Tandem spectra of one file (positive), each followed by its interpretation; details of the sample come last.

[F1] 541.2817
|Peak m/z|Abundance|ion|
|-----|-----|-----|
|523.2697|13|C22H44NaO12+|
|524.2730|2||
|541.2800|100|C22H46NaO13+ (precursor)|
Call: Ion C22H46NaO13+, likely [M+Na]+ of C22H46O13; structure open. This ion alone may not settle the call. (p = 0.72). Observed at 218 s.

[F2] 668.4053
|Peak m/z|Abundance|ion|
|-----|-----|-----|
|69.0330|2||
|73.0278|4||
|73.0643|3||
|87.0434|100|C4H7O2+|
|89.0590|61|C4H9O2+|
|95.0483|5|C6H7O+|
|99.0435|2||
|107.0692|3||
|113.0589|34|C6H9O2+|
|117.0539|1||
|117.0900|6|C6H13O2+|
|130.0860|2||
|131.0694|21|C6H11O3+|
|133.0851|60|C6H13O3+|
|139.0746|2||
|143.0695|2||
|151.0954|1||
|157.0848|7|C8H13O3+|
|175.0954|5|C8H15O4+|
|177.1111|13|C8H17O4+|
|184.0718|4||
|201.1113|3||
|219.1223|2||
|307.7704|1||
|544.3294|1||
Call: Tentative composition C28H62NO16+. This ion alone may not settle the call. (p = 0.78). Observed at 245 s.

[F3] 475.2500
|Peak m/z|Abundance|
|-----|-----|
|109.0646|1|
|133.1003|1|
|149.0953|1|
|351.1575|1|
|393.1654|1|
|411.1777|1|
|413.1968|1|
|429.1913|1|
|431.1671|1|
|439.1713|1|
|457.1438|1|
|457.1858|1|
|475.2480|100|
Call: Tentative composition C21H40NaO10+. This ion alone may not settle the call. Observed at 308 s.

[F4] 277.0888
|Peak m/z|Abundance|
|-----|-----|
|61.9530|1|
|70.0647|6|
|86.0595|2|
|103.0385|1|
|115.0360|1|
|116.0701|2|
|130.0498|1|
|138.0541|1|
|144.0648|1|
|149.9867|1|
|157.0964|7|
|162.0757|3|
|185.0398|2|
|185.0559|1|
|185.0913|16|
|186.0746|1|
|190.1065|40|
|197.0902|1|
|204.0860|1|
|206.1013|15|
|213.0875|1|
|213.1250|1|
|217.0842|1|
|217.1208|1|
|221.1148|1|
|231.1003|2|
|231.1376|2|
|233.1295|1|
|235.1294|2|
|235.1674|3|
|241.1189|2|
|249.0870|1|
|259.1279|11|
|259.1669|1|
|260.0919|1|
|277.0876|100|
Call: Fragments with one fitting formula: 157.0964 C7H13N2O2+, 70.0647 C4H8N+. Observed at 48 s.

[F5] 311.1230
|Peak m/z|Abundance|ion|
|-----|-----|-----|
|124.0749|8|C7H10NO+|
|126.0544|7|C6H8NO2+|
|138.0540|14|C7H8NO2+|
|144.0648|6|C6H10NO3+|
|156.0648|6|C7H10NO3+|
|179.1174|8|C10H15N2O+|
|220.0950|4|C12H14NO3+|
|221.1290|3||
|232.0955|11|C13H14NO3+|
|237.0876|4||
|237.1244|5||
|247.1119|6||
|248.0897|6|C13H14NO4+|
|249.1246|6||
|249.1577|8||
|250.1061|8|C13H16NO4+|
|251.1062|6||
|251.1384|4||
|252.0847|3|C12H14NO5+|
|265.0848|4||
|265.1182|18||
|265.1536|5||
|266.1008|9|C13H16NO5+|
|267.1333|11||
|275.1013|35|C14H15N2O4+|
|275.1355|9||
|276.0861|8||
|276.1228|4||
|279.0980|5||
|283.1291|4||
|293.0799|9||
|293.1122|58|C14H17N2O5+|
|293.1479|41||
|294.0985|10||
|294.1306|12||
|311.1237|100|C14H19N2O6+ (precursor)|
Call: Ion C14H19N2O6+, likely [M+H]+ of C14H18N2O6; structure open. (p = 0.84). Observed at 139 s.

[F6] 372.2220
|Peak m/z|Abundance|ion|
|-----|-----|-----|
|73.0280|2||
|87.0435|100|C4H7O2+|
|88.0466|1||
|89.0591|11|C4H9O2+|
|95.0485|1||
|99.0435|1||
|113.0590|2||
|117.0539|2||
|131.0697|15|C6H11O3+|
|133.0854|12|C6H13O3+|
|151.0957|1||
|157.0853|7|C8H13O3+|
|175.0959|53|C8H15O4+|
|176.0993|2||
|177.1112|4||
|194.0662|1||
|215.1380|1||
|219.1213|2||
|239.1481|11|C10H23O6+|
|245.1369|1||
|259.1281|4||
|263.1479|10|C12H23O6+|
|280.1746|7|C12H26NO6+|
|281.1577|3||
|327.1283|1||
|336.1060|1||
|354.1089|1||
|354.1497|1||
|355.1281|1||
|372.2227|10|C15H34NO9+ (precursor)|
Call: Ion C15H34NO9+, likely [M+NH4]+ of C15H30O9; structure open. (p = 0.84). Observed at 170 s.
Ranked candidates for C15H30O9 [M+NH4]+: O=C(O)CCOCCOCCOCCOCCOCCOCCO, p=0.33; other, p=0.67

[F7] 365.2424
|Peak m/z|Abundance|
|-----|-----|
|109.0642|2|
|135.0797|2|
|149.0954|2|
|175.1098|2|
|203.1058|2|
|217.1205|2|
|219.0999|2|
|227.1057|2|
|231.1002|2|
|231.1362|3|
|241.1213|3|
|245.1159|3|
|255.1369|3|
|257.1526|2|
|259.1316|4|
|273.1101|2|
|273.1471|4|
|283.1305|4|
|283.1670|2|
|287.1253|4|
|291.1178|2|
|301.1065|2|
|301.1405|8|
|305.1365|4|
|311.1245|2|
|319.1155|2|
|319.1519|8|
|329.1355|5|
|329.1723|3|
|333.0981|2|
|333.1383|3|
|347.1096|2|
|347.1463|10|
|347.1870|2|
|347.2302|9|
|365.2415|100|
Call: Probably not a sample metabolite as such: calcium adduct ion, CaC14H37N4O4+. (p = 0.52). Observed at 288 s.

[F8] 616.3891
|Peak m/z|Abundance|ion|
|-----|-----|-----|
|89.0590|6|C4H9O2+|
|103.0385|1||
|109.1000|2||
|133.0850|6|C6H13O3+|
|137.0956|2||
|155.1060|2||
|173.1164|4||
|177.1112|1||
|183.1373|3||
|199.1317|100|C11H19O3+|
|200.1351|23||
|225.1478|1||
|229.1421|1||
|243.1587|3||
|244.1615|1||
|273.1682|36|C14H25O5+|
|274.1712|11||
|616.3881|3|C28H58NO13+ (precursor)|
Call: Tentative composition C28H58NO13+. This ion alone may not settle the call. (p = 0.55). Observed at 370 s.

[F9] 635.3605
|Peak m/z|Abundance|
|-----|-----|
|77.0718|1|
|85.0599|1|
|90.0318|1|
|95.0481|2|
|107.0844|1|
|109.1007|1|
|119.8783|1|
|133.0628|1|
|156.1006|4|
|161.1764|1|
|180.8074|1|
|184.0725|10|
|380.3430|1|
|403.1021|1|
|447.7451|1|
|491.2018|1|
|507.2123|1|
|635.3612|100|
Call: Fragments with one fitting formula: 156.1006 C8H14NO2+, 109.1007 C8H13+, 107.0844 C8H11+, 95.0481 C6H7O+. Observed at 390 s.

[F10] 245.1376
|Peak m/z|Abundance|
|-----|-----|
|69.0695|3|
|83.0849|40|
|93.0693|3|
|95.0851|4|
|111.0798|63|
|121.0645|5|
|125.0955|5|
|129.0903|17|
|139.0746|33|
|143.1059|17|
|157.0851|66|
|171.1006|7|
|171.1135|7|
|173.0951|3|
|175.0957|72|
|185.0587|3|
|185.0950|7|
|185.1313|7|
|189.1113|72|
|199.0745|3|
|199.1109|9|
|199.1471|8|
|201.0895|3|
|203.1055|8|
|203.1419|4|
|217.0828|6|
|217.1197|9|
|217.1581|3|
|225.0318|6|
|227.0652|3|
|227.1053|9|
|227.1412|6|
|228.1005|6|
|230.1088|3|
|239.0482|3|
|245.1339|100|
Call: Formula candidates: C12H21O5+ (score 0.47, explains 65%). Neutral losses: C6H10O5 to 83.0849. Fragments with one fitting formula: 171.1006 C9H15O3+, 157.0851 C8H13O3+, 143.1059 C8H15O2+, 139.0746 C8H11O2+, 129.0903 C7H13O2+, 125.0955 C8H13O+, 111.0798 C7H11O+, 95.0851 C7H11+, 83.0849 C6H11+. Observed at 293 s.

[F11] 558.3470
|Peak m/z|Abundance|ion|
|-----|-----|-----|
|66.0897|4||
|75.0213|4||
|87.0432|8|C4H7O2+|
|89.0588|25|C4H9O2+|
|99.0432|9|C5H7O2+|
|99.0802|5|C6H11O+|
|103.0383|6|C4H7O3+|
|109.0641|8|C7H9O+|
|118.8745|4||
|125.0588|9|C7H9O2+|
|127.0736|5|C7H11O2+|
|133.0850|29|C6H13O3+|
|143.0689|7|C7H11O3+|
|148.1110|4||
|149.0945|5|C10H13O+|
|153.0899|5|C9H13O2+|
|155.0690|10|C8H11O3+|
|157.0849|8|C8H13O3+|
|169.0845|13|C9H13O3+|
|171.1006|21|C9H15O3+|
|177.1104|6|C8H17O4+|
|184.0722|11|C9H12O4+•|
|187.0956|100|C9H15O4+|
|197.1175|5||
|199.1315|13|C11H19O3+|
|201.1111|4|C10H17O4+|
|215.1265|16|C11H19O4+|
|231.1214|31|C11H19O5+|
|234.7377|4||
|245.1366|9|C12H21O5+|
|259.1520|12|C13H23O5+|
|275.1469|27|C13H23O6+|
|284.1445|5||
|303.1409|5||
|319.1719|10||
|435.1889|4||
Call: Ion C25H52NO12+, likely [M+NH4]+ of C25H48O12; structure open. (p = 0.78). Observed at 298 s.

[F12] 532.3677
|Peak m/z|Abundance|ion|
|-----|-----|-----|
|52.9082|5||
|55.8997|5||
|59.0493|6|C3H7O+|
|87.0438|11|C4H7O2+|
|89.0590|99|C4H9O2+|
|99.0437|8|C5H7O2+|
|101.0594|7|C5H9O2+|
|103.0752|18|C5H11O2+|
|107.0706|6|C4H11O3+|
|117.0538|7|C5H9O3+|
|133.0852|100|C6H13O3+|
|138.0923|6||
|139.9389|6||
|143.0694|39|C7H11O3+|
|145.1013|6|C11H13+|
|147.1007|22|C7H15O3+|
|172.9032|7||
|177.1123|19||
|191.1288|11|C12H17NO+•|
|220.2308|6||
|230.0741|7||
|263.8751|6||
|318.8689|6||
|376.4326|6||
|482.2112|13||
|498.4782|7||
|514.2324|21||
Call: Ion C24H54NO11+, likely [M+NH4]+ of C24H50O11; structure open. Class: Organooxygen compounds. (p = 0.85). Observed at 314 s.
Ranked candidates for C24H50O11 [M+NH4]+: COCCOCCOCCOCCOCCOCCOCCOCCOCCOCCOC(C)C, p=0.17; other, p=0.83

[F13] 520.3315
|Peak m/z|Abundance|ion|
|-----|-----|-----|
|73.0279|4||
|73.0641|3||
|87.0434|100|C4H7O2+|
|88.0467|4||
|89.0590|29|C4H9O2+|
|95.0485|4||
|97.0641|2||
|99.0434|1||
|103.0378|2||
|107.0694|2||
|113.0590|18|C6H9O2+|
|114.0624|1||
|117.0540|1||
|117.0903|4|C6H13O2+|
|131.0695|28|C6H11O3+|
|132.0728|2||
|133.0852|38|C6H13O3+|
|134.0880|2||
|139.0753|2||
|151.0956|1||
|157.0851|7|C8H13O3+|
|175.0957|15|C8H15O4+|
|177.1111|8|C8H17O4+|
|184.0728|1||
|201.1119|3||
|219.1213|6|C10H19O5+|
|221.1377|2||
|239.1484|1||
|245.1380|1||
|263.1483|1||
|283.1745|2||
|327.1995|3||
|351.2013|2||
|396.2567|3||
|502.1758|2||
|503.1567|2||
Call: Tentatively undecaethylene glycol, OCCOCCOCCOCCOCCOCCOCCOCCOCCOCCOCCO (C22H46O12, [M+NH4]+). Class: Organooxygen compounds. (p = 0.70). Observed at 204 s.
Ranked candidates for C22H46O12 [M+NH4]+: undecaethylene glycol, OCCOCCOCCOCCOCCOCCOCCOCCOCCOCCOCCO, p=0.70; other, p=0.30

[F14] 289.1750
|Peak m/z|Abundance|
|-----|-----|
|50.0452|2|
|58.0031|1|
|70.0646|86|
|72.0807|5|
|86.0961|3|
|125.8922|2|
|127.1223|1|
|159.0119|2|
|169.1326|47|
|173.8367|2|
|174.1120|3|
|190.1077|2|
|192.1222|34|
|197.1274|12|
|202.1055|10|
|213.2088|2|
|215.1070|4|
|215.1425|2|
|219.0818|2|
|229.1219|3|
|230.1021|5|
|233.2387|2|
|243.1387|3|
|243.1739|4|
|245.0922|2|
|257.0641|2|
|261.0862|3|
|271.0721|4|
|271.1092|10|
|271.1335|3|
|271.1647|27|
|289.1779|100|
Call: Formula candidates: C13H25N2O5+ (score 0.93, explains 53%). If right, neutral C13H24N2O5, [M+H]+. Under C13H25N2O5+: assigned ions: 202.1055 C9H16NO4+, 197.1274 C10H17N2O2+, 192.1222 C8H18NO4+, 169.1326 C9H17N2O+, 72.0807 C4H10N+, 70.0646 C4H8N+. Observed at 67 s.

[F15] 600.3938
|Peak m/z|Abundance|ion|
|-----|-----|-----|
|51.0494|3||
|75.9547|3||
|79.0691|3||
|84.8855|3||
|89.0588|14|C4H9O2+|
|115.1504|3||
|133.0853|21|C6H13O3+|
|135.0806|9||
|155.8434|3||
|157.1007|3||
|157.8186|3||
|166.0573|4||
|177.1283|3||
|184.0729|8||
|197.1159|66|C11H17O3+|
|199.1318|100|C11H19O3+|
|209.1165|4||
|215.1256|4||
|220.0961|3||
|239.1628|15|C14H23O3+|
|240.1255|10||
|240.8317|3||
|241.1296|10||
|243.1585|6|C13H23O4+|
|257.1380|11||
|273.1371|3||
|273.1678|30|C14H25O5+|
|301.9375|3||
|351.3874|4||
|382.9122|3||
|430.3114|4||
|441.0787|3||
|472.6782|3||
Call: Tentative composition C28H58NO12+. This spectrum alone may not be enough to confirm it. (p = 0.64). Observed at 367 s.

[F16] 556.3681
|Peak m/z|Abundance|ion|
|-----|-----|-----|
|87.0438|2||
|89.0592|2||
|92.0370|1||
|109.1013|1||
|122.9774|1||
|126.1507|1||
|133.0858|3||
|155.1078|1||
|173.1172|1||
|177.8427|1||
|182.2137|1||
|183.1379|3||
|184.0731|3||
|185.1163|11|C10H17O3+|
|186.1116|4|C9H16NO3+|
|186.1656|1||
|199.1319|100|C11H19O3+|
|215.1271|11|C11H19O4+|
|229.1434|2||
|243.1584|9|C13H23O4+|
|245.2252|1||
|249.8683|1||
|257.1382|4||
|273.1684|22|C14H25O5+|
|331.2103|4||
|344.2283|1||
|419.2602|2||
|479.6984|1||
|494.2264|1||
|538.1974|3||
Call: Tentative composition C26H54NO11+. This ion alone may not settle the call. (p = 0.69). Observed at 348 s.

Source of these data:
Source given for the study: environmental samples
MS platform: LTQ Orbitrap Elite
Material: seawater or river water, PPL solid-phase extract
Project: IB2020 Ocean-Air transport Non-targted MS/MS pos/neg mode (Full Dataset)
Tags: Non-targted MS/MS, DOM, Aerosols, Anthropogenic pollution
